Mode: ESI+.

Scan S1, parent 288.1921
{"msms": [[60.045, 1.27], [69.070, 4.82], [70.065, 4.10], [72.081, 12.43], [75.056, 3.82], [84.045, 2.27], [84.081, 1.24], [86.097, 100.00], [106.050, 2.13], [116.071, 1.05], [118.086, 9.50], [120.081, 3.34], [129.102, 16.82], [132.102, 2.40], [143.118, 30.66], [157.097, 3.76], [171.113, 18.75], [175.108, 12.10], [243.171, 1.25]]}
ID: Tentatively Ile-Gly-Val, CCC(C)C(N)C(=O)NCC(=O)NC(C(=O)O)C(C)C or a related isomer (C13H25N3O4, [M+H]+). Class: Polypeptides. Estimated probability 0.57. tR 154 s.
Candidates for C13H25N3O4 [M+H]+, with the chance of each: Ile-Gly-Val, CCC(C)C(N)C(=O)NCC(=O)NC(C(=O)O)C(C)C: 57%; Leu-Gly-Val, CC(C)CC(N)C(=O)NCC(=O)NC(C(=O)O)C(C)C: 6%; not listed: 37%
Assigned peaks: 175.108: C7H15N2O3+; 171.113: C8H15N2O2+; 143.118: C7H15N2O+; 129.102: C6H13N2O+; 118.086: C5H12NO2+; 86.097: C5H12N+; 72.081: C4H10N+; 70.065: C4H8N+; 69.070: C5H9+

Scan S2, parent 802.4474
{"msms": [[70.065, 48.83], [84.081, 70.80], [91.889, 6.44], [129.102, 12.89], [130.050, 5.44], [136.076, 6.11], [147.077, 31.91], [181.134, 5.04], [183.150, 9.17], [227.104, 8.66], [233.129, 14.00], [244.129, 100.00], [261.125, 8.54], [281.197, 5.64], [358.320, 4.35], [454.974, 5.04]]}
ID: Likely CC(NC(=O)C(N)CCCCN)C(=O)NC(C(=O)N1CCCC1C(=O)NC(Cc1ccc(O)cc1)C(=O)N1CCCC1C(=O)NC(CCC(N)=O)C(=O)O)C(C)C or a close isomer (C38H59N9O10, [M+H]+). Class: Carboxylic acids and derivatives. Estimated probability 0.71. tR 156 s.
Candidates for C38H59N9O10 [M+H]+, with the chance of each: CC(NC(=O)C(N)CCCCN)C(=O)NC(C(=O)N1CCCC1C(=O)NC(Cc1ccc(O)cc1)C(=O)N1CCCC1C(=O)NC(CCC(N)=O)C(=O)O)C(C)C: 71%; not listed: 29%
Assigned peaks: 244.129: C10H18N3O4+; 233.129: C13H17N2O2+; 183.150: C10H19N2O+; 181.134: C10H17N2O+; 147.077: C5H11N2O3+; 136.076: C8H10NO+; 130.050: C5H8NO3+; 129.102: C6H13N2O+; 84.081: C5H10N+; 70.065: C4H8N+

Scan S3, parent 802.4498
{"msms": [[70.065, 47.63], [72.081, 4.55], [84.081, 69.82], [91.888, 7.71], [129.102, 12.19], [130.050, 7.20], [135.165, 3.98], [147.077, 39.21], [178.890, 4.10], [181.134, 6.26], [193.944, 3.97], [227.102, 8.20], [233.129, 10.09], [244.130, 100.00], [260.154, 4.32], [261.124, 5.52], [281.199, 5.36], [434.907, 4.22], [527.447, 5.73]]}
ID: Tentatively CC(NC(=O)C(N)CCCCN)C(=O)NC(C(=O)N1CCCC1C(=O)NC(Cc1ccc(O)cc1)C(=O)N1CCCC1C(=O)NC(CCC(N)=O)C(=O)O)C(C)C or a related isomer (C38H59N9O10, [M+H]+). Class: Carboxylic acids and derivatives. Estimated probability 0.70. tR 157 s.
Candidates for C38H59N9O10 [M+H]+, with the chance of each: CC(NC(=O)C(N)CCCCN)C(=O)NC(C(=O)N1CCCC1C(=O)NC(Cc1ccc(O)cc1)C(=O)N1CCCC1C(=O)NC(CCC(N)=O)C(=O)O)C(C)C: 70%; not listed: 30%
Assigned peaks: 261.124: C14H17N2O3+; 244.130: C10H18N3O4+; 233.129: C13H17N2O2+; 227.102: C10H15N2O4+; 181.134: C10H17N2O+; 147.077: C5H11N2O3+; 130.050: C5H8NO3+; 129.102: C6H13N2O+; 84.081: C5H10N+; 72.081: C4H10N+; 70.065: C4H8N+

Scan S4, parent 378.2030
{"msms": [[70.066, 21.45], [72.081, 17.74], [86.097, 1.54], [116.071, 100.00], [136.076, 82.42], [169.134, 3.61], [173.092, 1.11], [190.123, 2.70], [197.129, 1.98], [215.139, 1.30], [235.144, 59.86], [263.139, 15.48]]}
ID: Tentatively Tyr-Val-Pro, CC(C)C(NC(=O)C(N)Cc1ccc(O)cc1)C(=O)N1CCCC1C(=O)O or a related isomer (C19H27N3O5, [M+H]+). Class: Carboxylic acids and derivatives. Estimated probability 0.52. tR 157 s.
Candidates for C19H27N3O5 [M+H]+, with the chance of each: Val-Tyr-Pro, CC(C)C(N)C(=O)NC(Cc1ccc(O)cc1)C(=O)N1CCCC1C(=O)O: 27%; Tyr-Val-Pro, CC(C)C(NC(=O)C(N)Cc1ccc(O)cc1)C(=O)N1CCCC1C(=O)O: 20%; not listed: 53%
Assigned peaks: 263.139: C14H19N2O3+; 235.144: C13H19N2O2+; 136.076: C8H10NO+; 116.071: C5H10NO2+; 72.081: C4H10N+; 70.066: C4H8N+

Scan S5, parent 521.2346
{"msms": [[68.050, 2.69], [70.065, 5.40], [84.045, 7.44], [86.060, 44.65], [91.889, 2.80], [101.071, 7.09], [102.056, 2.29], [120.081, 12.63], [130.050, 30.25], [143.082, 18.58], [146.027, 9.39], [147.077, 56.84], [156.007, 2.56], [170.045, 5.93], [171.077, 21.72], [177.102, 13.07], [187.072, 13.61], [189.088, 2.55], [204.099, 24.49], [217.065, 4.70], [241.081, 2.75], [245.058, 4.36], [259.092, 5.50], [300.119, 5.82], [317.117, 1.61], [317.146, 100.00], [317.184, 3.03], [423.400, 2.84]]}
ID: Ion C23H33N6O8+, likely [M+H]+ of C23H32N6O8; structure open. Estimated probability 0.86. tR 158 s.
Candidates for C23H32N6O8 [M+H]+, with the chance of each: NCC(=O)NC(Cc1ccccc1)C(=O)N1CC(O)CC1C(=O)NCC(=O)NC(CCC(N)=O)C(=O)O (in silico): 21%; not listed: 79%
Assigned peaks: 317.146: C12H21N4O6+; 300.119: C12H18N3O6+; 259.092: C10H15N2O6+; 217.065: C16H9O+; 204.099: C7H14N3O4+; 187.072: C7H11N2O4+; 177.102: C10H13N2O+; 171.077: C7H11N2O3+; 170.045: C7H8NO4+; 147.077: C5H11N2O3+; 143.082: C6H11N2O2+; 130.050: C5H8NO3+; 120.081: C8H10N+; 101.071: C4H9N2O+; 86.060: C4H8NO+; 84.045: C4H6NO+; 70.065: C4H8N+

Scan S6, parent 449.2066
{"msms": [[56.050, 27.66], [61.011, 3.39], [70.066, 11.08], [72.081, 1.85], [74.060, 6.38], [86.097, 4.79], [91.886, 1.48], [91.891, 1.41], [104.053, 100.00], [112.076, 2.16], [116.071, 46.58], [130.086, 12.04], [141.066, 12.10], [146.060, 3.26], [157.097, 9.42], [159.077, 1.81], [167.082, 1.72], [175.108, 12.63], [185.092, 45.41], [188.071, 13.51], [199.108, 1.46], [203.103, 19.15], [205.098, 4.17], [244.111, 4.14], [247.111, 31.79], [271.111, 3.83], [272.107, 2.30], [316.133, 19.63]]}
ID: Tentatively CSCCC(NC(=O)C(NC(=O)C(N)C(C)O)C(C)O)C(=O)N1CCCC1C(=O)O or a related isomer (C18H32N4O7S, [M+H]+). Class: Carboxylic acids and derivatives. Estimated probability 0.56. tR 159 s.
Candidates for C18H32N4O7S [M+H]+, with the chance of each: CSCCC(NC(=O)C(NC(=O)C(N)C(C)O)C(C)O)C(=O)N1CCCC1C(=O)O: 56%; not listed: 44%
Assigned peaks: 316.133: C13H22N3O4S+; 247.111: C10H19N2O3S+; 244.111: C10H18N3O2S+; 205.098: C11H13N2O2+; 203.103: C8H15N2O4+; 188.071: C11H10NO2+; 185.092: C8H13N2O3+; 175.108: C7H15N2O3+; 157.097: C7H13N2O2+; 141.066: C6H9N2O2+; 130.086: C6H12NO2+; 116.071: C5H10NO2+; 104.053: C4H10NS+; 86.097: C5H12N+; 74.060: C3H8NO+; 70.066: C4H8N+; 56.050: C3H6N+

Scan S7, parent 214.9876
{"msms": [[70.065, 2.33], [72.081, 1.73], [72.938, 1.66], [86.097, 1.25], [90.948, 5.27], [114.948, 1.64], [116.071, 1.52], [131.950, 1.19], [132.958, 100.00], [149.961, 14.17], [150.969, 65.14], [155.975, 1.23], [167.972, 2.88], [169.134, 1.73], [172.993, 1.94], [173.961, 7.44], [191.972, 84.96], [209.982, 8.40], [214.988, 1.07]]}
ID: Reads as inorganic or metal-containing ion. Estimated probability 0.80. tR 159 s.

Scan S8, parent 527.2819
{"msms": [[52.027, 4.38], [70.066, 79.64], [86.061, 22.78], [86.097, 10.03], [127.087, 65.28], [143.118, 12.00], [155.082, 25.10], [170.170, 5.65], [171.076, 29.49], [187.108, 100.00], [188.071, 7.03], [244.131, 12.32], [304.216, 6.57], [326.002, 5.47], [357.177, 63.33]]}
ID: Ion C23H39N6O8+, likely [M+H]+ of C23H38N6O8; structure open. Estimated probability 0.87. tR 160 s.
Assigned peaks: 357.177: C15H25N4O6+; 188.071: C11H10NO2+; 187.108: C8H15N2O3+; 171.076: C7H11N2O3+; 155.082: C7H11N2O2+; 143.118: C7H15N2O+; 127.087: C6H11N2O+; 86.097: C5H12N+; 86.061: C4H8NO+; 70.066: C4H8N+

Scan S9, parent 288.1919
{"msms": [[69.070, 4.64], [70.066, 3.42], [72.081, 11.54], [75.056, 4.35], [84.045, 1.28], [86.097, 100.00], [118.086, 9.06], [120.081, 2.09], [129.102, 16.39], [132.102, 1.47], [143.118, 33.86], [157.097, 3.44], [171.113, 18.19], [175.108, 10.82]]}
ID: Tentatively Ile-Gly-Val, CCC(C)C(N)C(=O)NCC(=O)NC(C(=O)O)C(C)C or a related isomer (C13H25N3O4, [M+H]+). Class: Polypeptides. Estimated probability 0.57. tR 160 s.
Candidates for C13H25N3O4 [M+H]+, with the chance of each: Ile-Gly-Val, CCC(C)C(N)C(=O)NCC(=O)NC(C(=O)O)C(C)C: 57%; Leu-Gly-Val, CC(C)CC(N)C(=O)NCC(=O)NC(C(=O)O)C(C)C: 6%; not listed: 37%
Assigned peaks: 175.108: C7H15N2O3+; 171.113: C8H15N2O2+; 143.118: C7H15N2O+; 129.102: C6H13N2O+; 118.086: C5H12NO2+; 86.097: C5H12N+; 75.056: C2H7N2O+; 72.081: C4H10N+; 69.070: C5H9+

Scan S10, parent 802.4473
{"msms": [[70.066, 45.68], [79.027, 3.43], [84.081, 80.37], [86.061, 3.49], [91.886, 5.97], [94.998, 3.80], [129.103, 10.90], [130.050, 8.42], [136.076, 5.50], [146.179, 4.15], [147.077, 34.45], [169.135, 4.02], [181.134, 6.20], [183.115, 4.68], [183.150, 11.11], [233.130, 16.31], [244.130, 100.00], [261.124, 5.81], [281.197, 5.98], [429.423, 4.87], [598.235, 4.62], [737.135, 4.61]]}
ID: Tentatively CC(NC(=O)C(N)CCCCN)C(=O)NC(C(=O)N1CCCC1C(=O)NC(Cc1ccc(O)cc1)C(=O)N1CCCC1C(=O)NC(CCC(N)=O)C(=O)O)C(C)C or a related isomer (C38H59N9O10, [M+H]+). Class: Carboxylic acids and derivatives. Estimated probability 0.70. tR 161 s.
Candidates for C38H59N9O10 [M+H]+, with the chance of each: CC(NC(=O)C(N)CCCCN)C(=O)NC(C(=O)N1CCCC1C(=O)NC(Cc1ccc(O)cc1)C(=O)N1CCCC1C(=O)NC(CCC(N)=O)C(=O)O)C(C)C: 70%; not listed: 30%
Assigned peaks: 261.124: C14H17N2O3+; 244.130: C10H18N3O4+; 183.150: C10H19N2O+; 181.134: C10H17N2O+; 169.135: C9H17N2O+; 147.077: C5H11N2O3+; 136.076: C8H10NO+; 130.050: C5H8NO3+; 129.103: C6H13N2O+; 84.081: C5H10N+; 70.066: C4H8N+

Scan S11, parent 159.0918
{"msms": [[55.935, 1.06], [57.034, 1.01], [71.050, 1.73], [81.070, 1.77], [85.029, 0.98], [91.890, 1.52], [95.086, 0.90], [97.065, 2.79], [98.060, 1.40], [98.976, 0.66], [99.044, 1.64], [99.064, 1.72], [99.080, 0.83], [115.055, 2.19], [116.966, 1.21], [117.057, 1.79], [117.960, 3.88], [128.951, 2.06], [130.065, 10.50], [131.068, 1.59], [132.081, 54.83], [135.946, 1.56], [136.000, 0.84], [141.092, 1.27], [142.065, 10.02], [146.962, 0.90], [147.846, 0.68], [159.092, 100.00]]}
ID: Ion formula probably C10H11N2+. This spectrum alone may not be enough to confirm it. Estimated probability 0.81. tR 161 s.
Candidates for C10H10N2 [M+H]+, with the chance of each: 1,2,3,4-tetrahydropyrrolo[2,3-b]indole, c1ccc2c3c([nH]c2c1)NCC3: 11%; not listed: 89%
Assigned peaks: 159.092: precursor; 142.065: C10H8N+; 132.081: C9H10N+; 130.065: C9H8N+

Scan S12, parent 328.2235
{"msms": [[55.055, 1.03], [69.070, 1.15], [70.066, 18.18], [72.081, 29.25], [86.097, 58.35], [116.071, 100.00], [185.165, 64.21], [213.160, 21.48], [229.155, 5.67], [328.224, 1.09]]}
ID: Tentatively Leu-Val-Pro, CC(C)CC(N)C(=O)NC(C(=O)N1CCCC1C(=O)O)C(C)C or a related isomer (C16H29N3O4, [M+H]+). Class: Carboxylic acids and derivatives. Estimated probability 0.52. tR 162 s.
Candidates for C16H29N3O4 [M+H]+, with the chance of each: Ile-Val-Pro, CCC(C)C(N)C(=O)NC(C(=O)N1CCCC1C(=O)O)C(C)C: 10%; Val-Ile-Pro, CCC(C)C(NC(=O)C(N)C(C)C)C(=O)N1CCCC1C(=O)O: 8%; Leu-Val-Pro, CC(C)CC(N)C(=O)NC(C(=O)N1CCCC1C(=O)O)C(C)C: 6%; Val-Leu-Pro, CC(C)CC(NC(=O)C(N)C(C)C)C(=O)N1CCCC1C(=O)O: 4%; not listed: 72%
Assigned peaks: 328.224: precursor; 229.155: C11H21N2O3+; 213.160: C11H21N2O2+; 185.165: C10H21N2O+; 116.071: C5H10NO2+; 86.097: C5H12N+; 72.081: C4H10N+; 70.066: C4H8N+

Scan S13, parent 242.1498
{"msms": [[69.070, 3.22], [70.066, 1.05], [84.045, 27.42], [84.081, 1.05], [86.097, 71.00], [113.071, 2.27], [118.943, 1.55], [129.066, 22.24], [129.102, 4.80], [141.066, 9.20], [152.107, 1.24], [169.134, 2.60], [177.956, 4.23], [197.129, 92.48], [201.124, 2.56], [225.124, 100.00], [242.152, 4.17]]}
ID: Tentatively CC(C)CC1NC(=O)C(CCC(N)=O)NC1=O or a related isomer (C11H19N3O3, [M+H]+). Class: Carboxylic acids and derivatives. Estimated probability 0.64. tR 162 s.
Candidates for C11H19N3O3 [M+H]+, with the chance of each: CC(C)CC1NC(=O)C(CCC(N)=O)NC1=O: 64%; 3-(5-butan-2-yl-3,6-dioxopiperazin-2-yl)propanamide, CCC(C)C1NC(=O)C(CCC(N)=O)NC1=O (in silico): 3%; not listed: 33%
Assigned peaks: 242.152: precursor; 225.124: C11H17N2O3+; 197.129: C10H17N2O2+; 141.066: C6H9N2O2+; 129.102: C6H13N2O+; 129.066: C5H9N2O2+; 86.097: C5H12N+; 84.045: C4H6NO+

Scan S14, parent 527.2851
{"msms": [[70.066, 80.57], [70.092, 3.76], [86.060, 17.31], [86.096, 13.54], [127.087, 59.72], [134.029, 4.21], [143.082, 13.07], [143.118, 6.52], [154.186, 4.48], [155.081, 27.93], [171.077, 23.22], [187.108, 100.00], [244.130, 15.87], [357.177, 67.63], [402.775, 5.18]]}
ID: Ion C23H39N6O8+, likely [M+H]+ of C23H38N6O8; structure open. Estimated probability 0.87. tR 163 s.
Assigned peaks: 357.177: C15H25N4O6+; 244.130: C10H18N3O4+; 187.108: C8H15N2O3+; 171.077: C7H11N2O3+; 155.081: C7H11N2O2+; 143.118: C7H15N2O+; 143.082: C6H11N2O2+; 127.087: C6H11N2O+; 86.096: C5H12N+; 86.060: C4H8NO+; 70.066: C4H8N+

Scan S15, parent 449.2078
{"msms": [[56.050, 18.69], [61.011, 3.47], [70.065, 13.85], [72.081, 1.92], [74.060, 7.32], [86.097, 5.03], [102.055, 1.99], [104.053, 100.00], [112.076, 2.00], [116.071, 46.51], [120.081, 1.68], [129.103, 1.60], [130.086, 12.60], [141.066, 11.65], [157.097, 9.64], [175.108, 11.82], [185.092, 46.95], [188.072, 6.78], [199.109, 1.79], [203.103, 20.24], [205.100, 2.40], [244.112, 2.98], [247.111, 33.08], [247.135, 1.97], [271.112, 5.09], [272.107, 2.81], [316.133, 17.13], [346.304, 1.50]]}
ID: Tentatively CSCCC(NC(=O)C(NC(=O)C(N)C(C)O)C(C)O)C(=O)N1CCCC1C(=O)O or a related isomer (C18H32N4O7S, [M+H]+). Class: Carboxylic acids and derivatives. Estimated probability 0.56. tR 164 s.
Candidates for C18H32N4O7S [M+H]+, with the chance of each: CSCCC(NC(=O)C(NC(=O)C(N)C(C)O)C(C)O)C(=O)N1CCCC1C(=O)O: 56%; not listed: 44%
Assigned peaks: 316.133: C13H22N3O4S+; 271.112: C12H19N2O3S+; 247.111: C10H19N2O3S+; 203.103: C8H15N2O4+; 188.072: C11H10NO2+; 185.092: C8H13N2O3+; 175.108: C7H15N2O3+; 157.097: C7H13N2O2+; 141.066: C6H9N2O2+; 130.086: C6H12NO2+; 116.071: C5H10NO2+; 104.053: C4H10NS+; 86.097: C5H12N+; 74.060: C3H8NO+; 70.065: C4H8N+; 56.050: C3H6N+

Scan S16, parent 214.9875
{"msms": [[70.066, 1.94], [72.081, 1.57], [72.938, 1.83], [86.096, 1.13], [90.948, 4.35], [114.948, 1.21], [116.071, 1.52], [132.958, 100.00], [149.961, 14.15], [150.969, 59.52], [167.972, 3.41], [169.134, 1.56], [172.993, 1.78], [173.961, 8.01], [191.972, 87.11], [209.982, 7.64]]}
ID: Reads as inorganic or metal-containing ion. Estimated probability 0.80. tR 165 s.

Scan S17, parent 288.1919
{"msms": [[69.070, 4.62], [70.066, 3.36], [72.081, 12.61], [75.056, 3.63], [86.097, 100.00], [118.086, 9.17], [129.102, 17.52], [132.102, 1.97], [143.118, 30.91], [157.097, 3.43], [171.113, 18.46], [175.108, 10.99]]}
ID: Tentatively Ile-Gly-Val, CCC(C)C(N)C(=O)NCC(=O)NC(C(=O)O)C(C)C or a related isomer (C13H25N3O4, [M+H]+). Class: Polypeptides. Estimated probability 0.57. tR 166 s.
Candidates for C13H25N3O4 [M+H]+, with the chance of each: Ile-Gly-Val, CCC(C)C(N)C(=O)NCC(=O)NC(C(=O)O)C(C)C: 57%; Leu-Gly-Val, CC(C)CC(N)C(=O)NCC(=O)NC(C(=O)O)C(C)C: 6%; not listed: 37%
Assigned peaks: 175.108: C7H15N2O3+; 171.113: C8H15N2O2+; 143.118: C7H15N2O+; 129.102: C6H13N2O+; 118.086: C5H12NO2+; 86.097: C5H12N+; 72.081: C4H10N+; 69.070: C5H9+

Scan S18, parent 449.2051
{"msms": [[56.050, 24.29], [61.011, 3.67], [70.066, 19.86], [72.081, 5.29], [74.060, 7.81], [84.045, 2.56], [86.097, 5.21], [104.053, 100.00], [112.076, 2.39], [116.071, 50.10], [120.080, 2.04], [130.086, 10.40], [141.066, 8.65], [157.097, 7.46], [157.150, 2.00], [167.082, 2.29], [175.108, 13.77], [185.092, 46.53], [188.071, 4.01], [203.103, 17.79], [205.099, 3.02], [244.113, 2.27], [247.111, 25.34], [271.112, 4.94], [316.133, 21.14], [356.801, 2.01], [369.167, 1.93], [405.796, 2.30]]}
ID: Tentatively CSCCC(NC(=O)C(NC(=O)C(N)C(C)O)C(C)O)C(=O)N1CCCC1C(=O)O or a related isomer (C18H32N4O7S, [M+H]+). Class: Carboxylic acids and derivatives. Estimated probability 0.56. tR 167 s.
Candidates for C18H32N4O7S [M+H]+, with the chance of each: CSCCC(NC(=O)C(NC(=O)C(N)C(C)O)C(C)O)C(=O)N1CCCC1C(=O)O: 56%; not listed: 44%
Assigned peaks: 316.133: C13H22N3O4S+; 271.112: C12H19N2O3S+; 247.111: C10H19N2O3S+; 203.103: C8H15N2O4+; 188.071: C11H10NO2+; 185.092: C8H13N2O3+; 175.108: C7H15N2O3+; 157.097: C7H13N2O2+; 141.066: C6H9N2O2+; 130.086: C6H12NO2+; 116.071: C5H10NO2+; 104.053: C4H10NS+; 86.097: C5H12N+; 74.060: C3H8NO+; 72.081: C4H10N+; 70.066: C4H8N+; 56.050: C3H6N+

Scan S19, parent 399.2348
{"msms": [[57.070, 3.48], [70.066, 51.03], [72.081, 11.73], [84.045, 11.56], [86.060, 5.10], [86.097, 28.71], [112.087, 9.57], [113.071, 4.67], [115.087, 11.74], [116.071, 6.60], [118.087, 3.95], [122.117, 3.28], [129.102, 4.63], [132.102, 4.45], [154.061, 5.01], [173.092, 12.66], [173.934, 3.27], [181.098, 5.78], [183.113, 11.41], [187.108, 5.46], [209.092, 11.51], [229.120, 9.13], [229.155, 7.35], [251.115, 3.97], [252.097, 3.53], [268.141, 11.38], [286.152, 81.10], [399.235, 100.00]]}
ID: Tentatively Pyroglutamylisoleucylarginine, CCC(C)C(NC(=O)C1CCC(=O)N1)C(=O)NC(CCCN=C(N)N)C(=O)O or a related isomer (C17H30N6O5, [M+H]+). This scan alone may not settle the call. Estimated probability 0.55. tR 167 s.
Assigned peaks: 399.235: precursor; 286.152: C11H20N5O4+; 268.141: C11H18N5O3+; 251.115: C11H15N4O3+; 229.155: C11H21N2O3+; 209.092: C10H13N2O3+; 187.108: C8H15N2O3+; 183.113: C9H15N2O2+; 181.098: C9H13N2O2+; 173.092: C7H13N2O3+; 154.061: C6H8N3O2+; 132.102: C6H14NO2+; 129.102: C6H13N2O+; 118.087: C5H12NO2+; 116.071: C5H10NO2+; 115.087: C5H11N2O+; 113.071: C5H9N2O+; 112.087: C5H10N3+; 86.097: C5H12N+; 86.060: C4H8NO+; 84.045: C4H6NO+; 72.081: C4H10N+; 70.066: C4H8N+; 57.070: C4H9+

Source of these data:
Source given for the study: 818|Bacteroides thetaiotaomicron
MS platform: Q Exactive
Run details: medium: PSB; time: 72 h; method: C18 reverse phase, positive mode, Q Exactive; extract: C18 SPE, methanol-water (1:1); treatment: Pickles extract
Dataset: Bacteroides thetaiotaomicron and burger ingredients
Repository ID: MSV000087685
